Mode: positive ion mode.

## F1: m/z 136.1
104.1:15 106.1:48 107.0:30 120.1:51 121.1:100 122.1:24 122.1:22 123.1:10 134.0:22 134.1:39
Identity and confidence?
The ion is C9H14N+. Elutes at 7.8 min.

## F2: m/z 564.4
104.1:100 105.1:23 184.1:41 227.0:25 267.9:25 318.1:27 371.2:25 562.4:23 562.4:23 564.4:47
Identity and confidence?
Best ion formula, uncertain: C30H63NO6P+. A better scan would help confirm this. Elutes at 7.9 min.

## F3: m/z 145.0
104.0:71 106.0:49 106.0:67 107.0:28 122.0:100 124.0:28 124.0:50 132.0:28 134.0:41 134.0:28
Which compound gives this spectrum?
Likely inorganic or metal-containing ion. Estimated probability 0.80. Elutes at 8.0 min.

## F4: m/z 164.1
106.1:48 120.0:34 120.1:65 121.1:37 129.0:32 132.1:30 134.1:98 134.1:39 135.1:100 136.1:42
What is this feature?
The ion is C11H18N+. A better scan would help confirm this. Elutes at 8.2 min.

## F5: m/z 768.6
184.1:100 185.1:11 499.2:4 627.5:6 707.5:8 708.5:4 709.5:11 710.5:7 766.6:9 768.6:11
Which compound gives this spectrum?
Likely the lipid PC O-36:4 (C44H83NO7P, [M]+). Estimated probability 0.80. Elutes at 8.3 min.

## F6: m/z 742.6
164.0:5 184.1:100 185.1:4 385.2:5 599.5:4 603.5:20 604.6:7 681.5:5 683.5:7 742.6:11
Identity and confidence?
Likely the lipid PC O-34:3 (C42H80NO7P, [M+H]+). Estimated probability 0.74. Elutes at 8.5 min.

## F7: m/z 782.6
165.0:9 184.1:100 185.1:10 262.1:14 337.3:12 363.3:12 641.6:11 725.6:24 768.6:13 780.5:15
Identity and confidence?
A weak lead: PC 36:4, C44H80NO8P, [M+H]+. A better scan would help confirm this. Estimated probability 0.66. Elutes at 8.6 min.

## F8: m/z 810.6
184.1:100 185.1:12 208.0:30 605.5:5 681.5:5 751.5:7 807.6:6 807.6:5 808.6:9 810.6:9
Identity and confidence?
Likely the lipid PC 38:4 (C46H84NO8P, [M+H]+). Estimated probability 0.74. Elutes at 8.8 min.

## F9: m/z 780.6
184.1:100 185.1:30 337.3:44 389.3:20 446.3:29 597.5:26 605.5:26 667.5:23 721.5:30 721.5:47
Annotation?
Best ion formula, uncertain: C44H79NO8P+. A better scan would help confirm this. Elutes at 8.8 min.

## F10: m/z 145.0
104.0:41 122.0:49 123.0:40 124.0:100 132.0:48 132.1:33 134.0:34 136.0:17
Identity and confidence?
Likely inorganic or metal-containing ion. Estimated probability 0.80. Elutes at 8.8 min.

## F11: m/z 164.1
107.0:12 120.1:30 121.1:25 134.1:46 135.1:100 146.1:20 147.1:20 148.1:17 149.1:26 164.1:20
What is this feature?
The ion is C11H18N+. A better scan would help confirm this. Elutes at 8.9 min.

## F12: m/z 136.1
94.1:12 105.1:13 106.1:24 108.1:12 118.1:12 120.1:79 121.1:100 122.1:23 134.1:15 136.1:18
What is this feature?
The ion is C9H14N+. A better scan would help confirm this. Estimated probability 0.97. Elutes at 9.0 min.

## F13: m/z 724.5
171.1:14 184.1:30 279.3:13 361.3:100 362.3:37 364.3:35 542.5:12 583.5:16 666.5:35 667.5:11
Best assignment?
Best ion formula, uncertain: C41H75NO7P+. Estimated probability 0.81. Elutes at 9.0 min.

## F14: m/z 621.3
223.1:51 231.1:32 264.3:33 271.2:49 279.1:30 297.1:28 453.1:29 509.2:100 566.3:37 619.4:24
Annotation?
The ion is C33H51O7P2+. A better scan would help confirm this. Elutes at 9.1 min.

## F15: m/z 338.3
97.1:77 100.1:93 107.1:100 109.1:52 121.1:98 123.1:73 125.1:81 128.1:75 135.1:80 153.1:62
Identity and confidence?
Best ion formula, uncertain: C22H44NO+. A better scan would help confirm this. Elutes at 9.1 min.

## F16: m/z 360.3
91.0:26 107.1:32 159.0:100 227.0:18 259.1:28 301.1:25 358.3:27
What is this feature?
The ion is C22H43NNaO+. Another ion of the same compound would help confirm this. Elutes at 9.1 min.

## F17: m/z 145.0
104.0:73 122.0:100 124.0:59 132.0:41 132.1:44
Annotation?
Likely inorganic or metal-containing ion. Estimated probability 0.80. Elutes at 9.4 min.

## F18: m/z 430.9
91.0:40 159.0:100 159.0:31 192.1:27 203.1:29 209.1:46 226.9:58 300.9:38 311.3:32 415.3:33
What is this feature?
Likely inorganic or metal-containing ion. A better scan would help confirm this. Estimated probability 0.77. Elutes at 9.4 min.

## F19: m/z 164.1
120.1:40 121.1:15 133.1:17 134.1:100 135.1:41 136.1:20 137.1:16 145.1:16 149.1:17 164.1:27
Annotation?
Likely formula C11H17N ([M+H]+, ion C11H18N+). A better scan would help confirm this. Estimated probability 0.91. Elutes at 9.5 min.

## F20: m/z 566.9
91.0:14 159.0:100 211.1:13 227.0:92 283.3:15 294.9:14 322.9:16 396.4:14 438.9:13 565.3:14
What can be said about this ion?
Likely inorganic or metal-containing ion. Estimated probability 0.65. Elutes at 9.5 min.

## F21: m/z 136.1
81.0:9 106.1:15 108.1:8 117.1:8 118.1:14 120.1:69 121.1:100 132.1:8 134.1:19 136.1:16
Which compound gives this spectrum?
The ion is C9H14N+. Likely class: Pyridines and derivatives. A better scan would help confirm this. Estimated probability 0.97. Elutes at 9.5 min.

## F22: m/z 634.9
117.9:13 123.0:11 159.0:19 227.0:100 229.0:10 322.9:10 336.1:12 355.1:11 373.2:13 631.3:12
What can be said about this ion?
Likely inorganic or metal-containing ion. A better scan would help confirm this. Estimated probability 0.78. Elutes at 9.6 min.

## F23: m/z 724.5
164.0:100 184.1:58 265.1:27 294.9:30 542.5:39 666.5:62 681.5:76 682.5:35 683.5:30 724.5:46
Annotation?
Best ion formula, uncertain: C39H76NNaO7P+. Another ion of the same compound would help confirm this. Elutes at 9.6 min.

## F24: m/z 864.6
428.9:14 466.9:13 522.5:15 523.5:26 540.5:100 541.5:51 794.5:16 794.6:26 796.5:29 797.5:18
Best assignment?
Best ion formula, uncertain: C46H90NO13+. A better scan would help confirm this. Elutes at 9.6 min.

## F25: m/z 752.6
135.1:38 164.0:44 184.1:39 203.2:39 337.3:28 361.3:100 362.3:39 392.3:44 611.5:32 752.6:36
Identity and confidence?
Best ion formula, uncertain: C43H79NO7P+. Elutes at 9.6 min.

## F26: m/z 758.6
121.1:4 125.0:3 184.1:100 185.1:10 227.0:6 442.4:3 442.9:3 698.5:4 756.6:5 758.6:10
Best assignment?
Likely formula C42H80NO8P ([M+H]+, ion C42H81NO8P+). Estimated probability 0.78. Elutes at 9.7 min.

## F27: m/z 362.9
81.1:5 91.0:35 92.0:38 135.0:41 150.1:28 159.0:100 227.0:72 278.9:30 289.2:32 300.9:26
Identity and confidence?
Likely inorganic or metal-containing ion. Estimated probability 0.65. Elutes at 9.8 min.

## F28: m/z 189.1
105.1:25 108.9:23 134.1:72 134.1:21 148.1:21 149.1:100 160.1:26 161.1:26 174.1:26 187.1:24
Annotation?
The ion is C12H17N2+. A better scan would help confirm this. Elutes at 9.8 min.

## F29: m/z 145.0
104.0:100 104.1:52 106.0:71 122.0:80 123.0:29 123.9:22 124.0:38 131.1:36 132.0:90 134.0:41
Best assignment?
Likely inorganic or metal-containing ion. Estimated probability 0.80. Elutes at 9.9 min.

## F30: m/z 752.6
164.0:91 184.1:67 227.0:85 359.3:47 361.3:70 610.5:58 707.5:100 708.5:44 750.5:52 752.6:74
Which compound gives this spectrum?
Best ion formula, uncertain: C43H79NO7P+. A better scan would help confirm this. Elutes at 10.0 min.

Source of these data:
Sample origin: Homo sapiens
Instrument: maXis
Method: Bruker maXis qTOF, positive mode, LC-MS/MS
Extract: ethyl acetate then methanol
Clinical group: cystic fibrosis
Material: sputum
Project: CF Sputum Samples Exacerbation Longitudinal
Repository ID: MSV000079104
